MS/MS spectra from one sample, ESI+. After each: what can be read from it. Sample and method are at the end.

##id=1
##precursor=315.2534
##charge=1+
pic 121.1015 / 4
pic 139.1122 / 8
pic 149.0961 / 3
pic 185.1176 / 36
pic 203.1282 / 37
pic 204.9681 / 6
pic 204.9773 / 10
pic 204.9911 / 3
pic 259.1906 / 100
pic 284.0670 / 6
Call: [M+H]+ of C18H34O4, probably Dibutyl sebacate, CCCCOC(=O)CCCCCCCCC(=O)OCCCC. Likely class: Fatty Acyls. (p = 0.85). RT 1397 s.
Assigned peaks: 139.1122: C9H15O+; 185.1176: C10H17O3+; 203.1282: C10H19O4+; 259.1906: C14H27O4+ (C4H8 lost)
Chance of each structure for C18H34O4 [M+H]+: Dibutyl sebacate, CCCCOC(=O)CCCCCCCCC(=O)OCCCC (0.85); other (0.15)

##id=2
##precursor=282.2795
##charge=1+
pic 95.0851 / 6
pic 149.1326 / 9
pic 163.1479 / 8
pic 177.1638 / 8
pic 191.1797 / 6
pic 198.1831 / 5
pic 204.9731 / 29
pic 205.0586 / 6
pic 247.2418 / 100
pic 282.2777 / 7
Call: Ion formula probably C18H36NO+. (p = 0.89). RT 1398 s.
Assigned peaks: 95.0851: C7H11+; 149.1326: C11H17+; 247.2418: C18H31+ (H2O + NH3 lost); 282.2777: precursor

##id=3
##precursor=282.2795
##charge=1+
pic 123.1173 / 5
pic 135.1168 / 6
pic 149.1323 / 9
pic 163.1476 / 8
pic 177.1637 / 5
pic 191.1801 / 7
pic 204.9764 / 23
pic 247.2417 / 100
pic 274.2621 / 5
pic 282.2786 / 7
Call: Composition C18H36NO+; not identified further. This scan alone may not settle the call. (p = 0.93). RT 1403 s.
Assigned peaks: 123.1173: C9H15+; 135.1168: C10H15+; 149.1323: C11H17+; 247.2417: C18H31+ (H2O + NH3 lost); 282.2786: precursor

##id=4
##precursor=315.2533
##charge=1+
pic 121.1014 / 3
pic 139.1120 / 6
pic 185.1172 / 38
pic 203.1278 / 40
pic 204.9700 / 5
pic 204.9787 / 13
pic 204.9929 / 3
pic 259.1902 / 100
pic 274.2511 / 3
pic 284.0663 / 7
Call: [M+H]+ of C18H34O4, probably Dibutyl sebacate, CCCCOC(=O)CCCCCCCCC(=O)OCCCC. (p = 0.84). RT 1406 s.
Assigned peaks: 139.1120: C9H15O+; 185.1172: C10H17O3+; 203.1278: C10H19O4+; 259.1902: C14H27O4+ (C4H8 lost)
Chance of each structure for C18H34O4 [M+H]+: Dibutyl sebacate, CCCCOC(=O)CCCCCCCCC(=O)OCCCC (0.84); other (0.16)

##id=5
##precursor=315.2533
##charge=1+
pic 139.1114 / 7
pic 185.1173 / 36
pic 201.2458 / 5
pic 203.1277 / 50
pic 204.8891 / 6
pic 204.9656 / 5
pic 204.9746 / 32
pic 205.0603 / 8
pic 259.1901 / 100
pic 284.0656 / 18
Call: Tentatively Dibutyl sebacate, CCCCOC(=O)CCCCCCCCC(=O)OCCCC (C18H34O4, [M+H]+). Likely class: Fatty Acyls. This scan alone may not settle the call. (p = 0.52). RT 1414 s.
Assigned peaks: 139.1114: C9H15O+; 185.1173: C10H17O3+; 203.1277: C10H19O4+; 259.1901: C14H27O4+ (C4H8 lost)
Chance of each structure for C18H34O4 [M+H]+: Dibutyl sebacate, CCCCOC(=O)CCCCCCCCC(=O)OCCCC (0.52); CC(C)COC(=O)C(CC(C)C)(C(=O)OCC(C)C)C(C)C (0.04); bis(2-methylpropyl) decanedioate, CC(C)COC(=O)CCCCCCCCC(=O)OCC(C)C (0.03); other (0.41)

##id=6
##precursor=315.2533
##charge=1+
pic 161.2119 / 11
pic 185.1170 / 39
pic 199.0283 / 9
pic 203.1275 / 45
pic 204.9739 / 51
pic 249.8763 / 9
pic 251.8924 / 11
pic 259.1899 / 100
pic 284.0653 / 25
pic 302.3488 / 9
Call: [M+H]+ of C18H34O4; a weak lead is Dibutyl sebacate, CCCCOC(=O)CCCCCCCCC(=O)OCCCC or something close to it. Likely class: Fatty Acyls. (p = 0.60). RT 1421 s.
Assigned peaks: 185.1170: C10H17O3+; 203.1275: C10H19O4+; 259.1899: C14H27O4+ (C4H8 lost)
Chance of each structure for C18H34O4 [M+H]+: Dibutyl sebacate, CCCCOC(=O)CCCCCCCCC(=O)OCCCC (0.39); other (0.61)

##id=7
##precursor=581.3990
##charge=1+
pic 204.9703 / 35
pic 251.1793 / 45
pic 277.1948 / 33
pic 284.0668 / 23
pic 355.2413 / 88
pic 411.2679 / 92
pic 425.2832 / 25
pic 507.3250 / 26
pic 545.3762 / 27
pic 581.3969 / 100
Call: Likely formula C40H52O3 ([M+H]+, ion C40H53O3+). (p = 0.80). RT 1576 s.
Assigned peaks: 251.1793: C19H23+; 277.1948: C21H25+; 355.2413: C27H31+; 411.2679: C30H35O+; 425.2832: C31H37O+; 507.3250: C36H43O2+ (C4H10O lost); 545.3762: C40H49O+ (2 H2O lost); 581.3969: precursor

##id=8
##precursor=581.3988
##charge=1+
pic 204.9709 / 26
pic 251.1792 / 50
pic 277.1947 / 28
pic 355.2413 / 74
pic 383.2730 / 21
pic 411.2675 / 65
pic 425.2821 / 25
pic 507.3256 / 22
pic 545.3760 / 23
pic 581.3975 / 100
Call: Likely formula C40H52O3 ([M+H]+, ion C40H53O3+). (p = 0.82). RT 1578 s.
Assigned peaks: 251.1792: C19H23+; 277.1947: C21H25+; 355.2413: C27H31+; 383.2730: C29H35+; 411.2675: C30H35O+; 507.3256: C36H43O2+ (C4H10O lost); 581.3975: precursor

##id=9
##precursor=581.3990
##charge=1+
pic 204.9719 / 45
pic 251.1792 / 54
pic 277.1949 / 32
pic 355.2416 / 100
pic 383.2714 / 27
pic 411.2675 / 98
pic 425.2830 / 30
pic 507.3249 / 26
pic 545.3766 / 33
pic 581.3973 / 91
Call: Likely formula C40H52O3 ([M+H]+, ion C40H53O3+). Likely class: Prenol lipids. (p = 0.80). RT 1583 s.
Assigned peaks: 251.1792: C19H23+; 277.1949: C21H25+; 355.2416: C27H31+; 411.2675: C30H35O+; 425.2830: C31H37O+; 507.3249: C36H43O2+ (C4H10O lost); 545.3766: C40H49O+ (2 H2O lost); 581.3973: precursor

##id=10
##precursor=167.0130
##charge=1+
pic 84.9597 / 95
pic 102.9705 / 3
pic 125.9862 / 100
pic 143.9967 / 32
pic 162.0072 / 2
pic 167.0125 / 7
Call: Likely inorganic or metal-containing ion. (p = 0.80). RT 2239 s.

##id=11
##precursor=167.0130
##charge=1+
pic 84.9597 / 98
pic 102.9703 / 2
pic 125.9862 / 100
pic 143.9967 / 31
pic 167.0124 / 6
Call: Likely inorganic or metal-containing ion. (p = 0.80). RT 2241 s.

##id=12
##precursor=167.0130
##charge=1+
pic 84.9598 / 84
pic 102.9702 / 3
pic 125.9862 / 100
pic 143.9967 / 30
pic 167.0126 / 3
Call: Likely inorganic or metal-containing ion. (p = 0.80). RT 2244 s.

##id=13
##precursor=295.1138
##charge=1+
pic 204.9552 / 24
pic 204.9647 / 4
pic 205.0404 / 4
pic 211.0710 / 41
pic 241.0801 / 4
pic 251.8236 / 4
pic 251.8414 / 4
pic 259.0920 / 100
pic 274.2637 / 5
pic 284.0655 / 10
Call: Ion formula probably C10H19N2O8+. This spectrum alone may not be enough to confirm it. (p = 0.63). RT 2245 s.
Assigned peaks: 211.0710: C9H11N2O4+ (CH8O4 lost); 259.0920: C10H15N2O6+ (2 H2O lost)

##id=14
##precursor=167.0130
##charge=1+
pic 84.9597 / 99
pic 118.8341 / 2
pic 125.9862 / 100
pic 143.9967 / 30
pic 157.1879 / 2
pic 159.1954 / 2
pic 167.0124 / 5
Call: Likely inorganic or metal-containing ion. (p = 0.80). RT 2247 s.

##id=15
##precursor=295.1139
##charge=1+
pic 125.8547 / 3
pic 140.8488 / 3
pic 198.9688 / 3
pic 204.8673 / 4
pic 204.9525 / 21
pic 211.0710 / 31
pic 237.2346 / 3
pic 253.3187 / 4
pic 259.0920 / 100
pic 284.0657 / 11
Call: Ion formula probably C10H19N2O8+. This scan alone may not settle the call. (p = 0.69). RT 2248 s.
Assigned peaks: 211.0710: C9H11N2O4+ (CH8O4 lost); 259.0920: C10H15N2O6+ (2 H2O lost)

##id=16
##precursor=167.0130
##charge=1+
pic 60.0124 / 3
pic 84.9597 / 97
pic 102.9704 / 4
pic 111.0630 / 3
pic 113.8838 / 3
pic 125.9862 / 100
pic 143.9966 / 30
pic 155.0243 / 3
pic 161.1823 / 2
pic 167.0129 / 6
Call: Likely inorganic or metal-containing ion. (p = 0.80). RT 2249 s.

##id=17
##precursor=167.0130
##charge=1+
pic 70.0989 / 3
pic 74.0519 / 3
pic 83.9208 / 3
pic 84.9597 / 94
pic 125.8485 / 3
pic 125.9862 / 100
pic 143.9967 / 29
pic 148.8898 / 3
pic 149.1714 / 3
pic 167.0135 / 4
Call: Likely inorganic or metal-containing ion. (p = 0.80). RT 2252 s.

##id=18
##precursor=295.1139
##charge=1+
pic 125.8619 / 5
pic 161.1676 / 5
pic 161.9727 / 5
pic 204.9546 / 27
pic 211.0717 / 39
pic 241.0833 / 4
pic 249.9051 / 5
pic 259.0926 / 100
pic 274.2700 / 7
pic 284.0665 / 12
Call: Ion formula probably C10H19N2O8+. This spectrum alone may not be enough to confirm it. (p = 0.59). RT 2256 s.
Assigned peaks: 211.0717: C9H11N2O4+ (CH8O4 lost); 259.0926: C10H15N2O6+ (2 H2O lost)

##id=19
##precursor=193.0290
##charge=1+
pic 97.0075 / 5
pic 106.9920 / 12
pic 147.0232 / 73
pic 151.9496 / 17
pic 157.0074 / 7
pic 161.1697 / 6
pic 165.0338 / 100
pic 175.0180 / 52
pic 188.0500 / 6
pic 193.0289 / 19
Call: Losses from the precursor: H2O to 175.0180, CO to 165.0338, CH2O2 to 147.0232. RT 2258 s.

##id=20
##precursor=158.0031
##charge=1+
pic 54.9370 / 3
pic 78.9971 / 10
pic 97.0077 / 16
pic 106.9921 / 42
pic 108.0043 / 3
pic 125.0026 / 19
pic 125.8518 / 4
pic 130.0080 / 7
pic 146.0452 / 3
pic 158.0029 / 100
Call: Losses from the precursor: CO to 130.0080. RT 2261 s.

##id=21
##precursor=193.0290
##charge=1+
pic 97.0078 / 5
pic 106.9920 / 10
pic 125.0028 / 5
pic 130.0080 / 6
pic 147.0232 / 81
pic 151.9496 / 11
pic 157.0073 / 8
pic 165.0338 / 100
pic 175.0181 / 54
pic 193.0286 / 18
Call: Losses from the precursor: H2O to 175.0181, CO to 165.0338, CH2O2 to 147.0232. RT 2261 s.

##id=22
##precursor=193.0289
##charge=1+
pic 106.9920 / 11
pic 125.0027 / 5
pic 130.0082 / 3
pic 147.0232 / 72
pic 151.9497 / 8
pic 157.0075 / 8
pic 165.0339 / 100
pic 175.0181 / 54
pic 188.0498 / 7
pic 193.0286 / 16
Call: Losses from the precursor: H2O to 175.0181, CO to 165.0339, CH2O2 to 147.0232. RT 2263 s.

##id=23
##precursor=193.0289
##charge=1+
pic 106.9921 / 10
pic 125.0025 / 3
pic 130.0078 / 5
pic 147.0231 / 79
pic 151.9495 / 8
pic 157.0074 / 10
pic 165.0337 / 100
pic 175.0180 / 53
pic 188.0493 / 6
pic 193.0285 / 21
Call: Losses from the precursor: H2O to 175.0180, CO to 165.0337, 2 H2O to 157.0074, CH2O2 to 147.0231. RT 2266 s.

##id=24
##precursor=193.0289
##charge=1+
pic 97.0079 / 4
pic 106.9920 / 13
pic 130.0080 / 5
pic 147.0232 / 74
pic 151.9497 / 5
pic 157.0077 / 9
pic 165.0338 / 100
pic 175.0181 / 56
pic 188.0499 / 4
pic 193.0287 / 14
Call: Losses from the precursor: H2O to 175.0181, CO to 165.0338, CH2O2 to 147.0232. RT 2268 s.

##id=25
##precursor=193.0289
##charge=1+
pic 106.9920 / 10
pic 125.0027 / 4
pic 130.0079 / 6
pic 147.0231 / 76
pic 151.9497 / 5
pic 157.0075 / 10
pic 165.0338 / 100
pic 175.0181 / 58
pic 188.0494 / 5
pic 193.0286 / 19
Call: Losses from the precursor: H2O to 175.0181, CO to 165.0338, CH2O2 to 147.0231. RT 2271 s.

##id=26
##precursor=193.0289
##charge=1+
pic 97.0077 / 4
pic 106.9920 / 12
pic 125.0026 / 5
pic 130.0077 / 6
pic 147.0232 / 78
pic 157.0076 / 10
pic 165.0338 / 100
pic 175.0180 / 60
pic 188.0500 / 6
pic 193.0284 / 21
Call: Losses from the precursor: H2O to 175.0180, CO to 165.0338, CH2O2 to 147.0232. RT 2273 s.

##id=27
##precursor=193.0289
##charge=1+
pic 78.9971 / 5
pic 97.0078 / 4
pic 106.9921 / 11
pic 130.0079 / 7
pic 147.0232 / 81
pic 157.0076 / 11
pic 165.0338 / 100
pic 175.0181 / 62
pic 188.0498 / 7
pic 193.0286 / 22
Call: Losses from the precursor: H2O to 175.0181, CO to 165.0338, 2 H2O to 157.0076, CH2O2 to 147.0232. RT 2279 s.

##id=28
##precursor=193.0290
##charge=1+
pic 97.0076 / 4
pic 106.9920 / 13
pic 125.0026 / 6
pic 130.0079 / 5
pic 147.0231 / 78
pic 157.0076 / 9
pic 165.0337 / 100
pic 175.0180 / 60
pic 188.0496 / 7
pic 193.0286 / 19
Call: Losses from the precursor: H2O to 175.0180, CO to 165.0337, CH2O2 to 147.0231. RT 2281 s.

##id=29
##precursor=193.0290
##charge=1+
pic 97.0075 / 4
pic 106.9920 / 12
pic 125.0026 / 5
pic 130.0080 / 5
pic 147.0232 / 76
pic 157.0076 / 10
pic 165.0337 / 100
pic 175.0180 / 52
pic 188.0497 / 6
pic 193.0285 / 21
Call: Losses from the precursor: H2O to 175.0180, CO to 165.0337, 2 H2O to 157.0076, CH2O2 to 147.0232. RT 2283 s.

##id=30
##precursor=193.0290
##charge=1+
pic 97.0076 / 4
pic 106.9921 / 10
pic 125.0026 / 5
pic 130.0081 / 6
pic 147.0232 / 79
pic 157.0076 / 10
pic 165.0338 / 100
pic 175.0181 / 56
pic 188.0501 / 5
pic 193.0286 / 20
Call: Losses from the precursor: H2O to 175.0181, CO to 165.0338, 2 H2O to 157.0076, CH2O2 to 147.0232. RT 2286 s.

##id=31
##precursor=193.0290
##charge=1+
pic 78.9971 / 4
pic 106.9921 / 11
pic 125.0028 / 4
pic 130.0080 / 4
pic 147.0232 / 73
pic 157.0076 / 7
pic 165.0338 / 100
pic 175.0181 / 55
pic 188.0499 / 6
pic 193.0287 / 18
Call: Losses from the precursor: H2O to 175.0181, CO to 165.0338, CH2O2 to 147.0232. RT 2288 s.

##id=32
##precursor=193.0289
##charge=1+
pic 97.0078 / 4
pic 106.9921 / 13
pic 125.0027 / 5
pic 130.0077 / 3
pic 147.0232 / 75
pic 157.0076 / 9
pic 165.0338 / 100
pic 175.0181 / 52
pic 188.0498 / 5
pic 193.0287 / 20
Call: Losses from the precursor: H2O to 175.0181, CO to 165.0338, CH2O2 to 147.0232. RT 2291 s.

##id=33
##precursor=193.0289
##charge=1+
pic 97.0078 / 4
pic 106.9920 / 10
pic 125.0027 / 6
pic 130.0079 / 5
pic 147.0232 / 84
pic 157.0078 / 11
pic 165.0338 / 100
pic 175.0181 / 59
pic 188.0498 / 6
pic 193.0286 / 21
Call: Losses from the precursor: H2O to 175.0181, CO to 165.0338, 2 H2O to 157.0078, CH2O2 to 147.0232. RT 2294 s.

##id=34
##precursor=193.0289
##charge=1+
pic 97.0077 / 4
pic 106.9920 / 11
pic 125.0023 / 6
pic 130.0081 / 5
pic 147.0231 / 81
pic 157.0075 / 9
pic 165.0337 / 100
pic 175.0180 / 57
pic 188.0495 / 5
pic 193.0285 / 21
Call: Losses from the precursor: H2O to 175.0180, CO to 165.0337, CH2O2 to 147.0231. RT 2296 s.

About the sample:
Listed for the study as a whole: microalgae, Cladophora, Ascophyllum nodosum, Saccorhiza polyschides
Instrument: LTQ Orbitrap
This injection: extract: ethyl acetate; strain: CCAP 927-14; material: microalgal culture extract
Title: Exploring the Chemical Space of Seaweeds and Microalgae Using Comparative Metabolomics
